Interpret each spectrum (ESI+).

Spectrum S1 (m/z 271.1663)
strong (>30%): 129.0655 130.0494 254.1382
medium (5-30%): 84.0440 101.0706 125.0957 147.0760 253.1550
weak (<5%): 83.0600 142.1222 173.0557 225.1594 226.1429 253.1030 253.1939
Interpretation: Probably FA 8:1 amide of glutamine, C13H22N2O4, as [M+H]+. Estimated probability 0.73. Eluted at 392 s.
Peak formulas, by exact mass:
  254.1382 C13H20NO4+ (NH3 lost)
  253.1550 C13H21N2O3+ (H2O lost)
  147.0760 C5H11N2O3+ (C8H12O lost)
  142.1222 C8H16NO+ (C5H7NO3 lost)
  130.0494 C5H8NO3+ (C8H15NO lost)
  129.0655 C5H9N2O2+ (C8H14O2 lost)
  125.0957 C8H13O+ (C5H10N2O3 lost)
  101.0706 C4H9N2O+ (C9H14O3 lost)
  84.0440 C4H6NO+ (C9H17NO3 lost)

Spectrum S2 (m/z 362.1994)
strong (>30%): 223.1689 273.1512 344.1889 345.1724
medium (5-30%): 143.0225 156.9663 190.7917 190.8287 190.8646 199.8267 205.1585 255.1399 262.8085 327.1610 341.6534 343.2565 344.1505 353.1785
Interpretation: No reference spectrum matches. Ranked ion formulas (unconfirmed): C17H32NO5S+ (51% of fragment height). The first would be C17H31NO5S as [M+H]+. Under C17H32NO5S+: assigned ions: 345.1724 C17H29O5S+, 344.1889 C17H30NO4S+, 327.1610 C17H27O4S+, 273.1512 C14H25O3S+, 255.1399 C14H23O2S+, 223.1689 C14H23O2+, 205.1585 C14H21O+. Neutral losses: NH3 to 345.1724, H2O to 344.1889. Eluted at 396 s.

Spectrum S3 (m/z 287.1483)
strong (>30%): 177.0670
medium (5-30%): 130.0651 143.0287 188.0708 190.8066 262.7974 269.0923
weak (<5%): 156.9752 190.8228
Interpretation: Ion formula probably C14H23O6+. Another ion of the same compound would help confirm this. Some main peaks are unassigned, so the spectrum may be mixed. Eluted at 364 s.

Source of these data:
Source: Homo sapiens
Acquired on: LTQ Orbitrap
Study design: Postprandial urine metabolomics in a randomized, single-blinded, two-arm trial of bilberry (Vaccinium myrtillus) and blueberry (Vaccinium corymbosum) supplements. Urine was collected at baseline and several times after intake to follow metabolite kinetics. The data were used to test feature-based molecular networking with nutrition-specific spectral libraries.
Method: positive ionization, DDA, LTQ Orbitrap
Treatment: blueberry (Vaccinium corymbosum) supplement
Material: urine
Time: 24 h
Data set: FBMN Bilberry Blueberry Intervention Human Trial Urine
Keywords: Metabolomics, Clinical trial, Human Urine, High Resolution LC-MS
Repository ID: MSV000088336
